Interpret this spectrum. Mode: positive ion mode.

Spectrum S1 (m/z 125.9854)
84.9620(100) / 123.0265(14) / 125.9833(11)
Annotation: Probably not a sample metabolite as such: calcium adduct ion, CaC3H4NO2+. A better scan would help confirm this. Confidence 0.75. RT = 55 s

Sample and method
Species: Rosmarinus officinalis
Mass spectrometer: Maxis II qTOF
Study design: 3D molecular cartography of a rosemary plant, mapping metabolite distribution across plant zones and organs (leaf, stem, flower). Samples were taken from numbered zones of one plant, with solvent blanks included.
Setting: plant zone 5
Method: Maxis II qTOF
Material: stem
Title: Rosmarinus officinalis - Rosemary plant - 3D molecular cartography
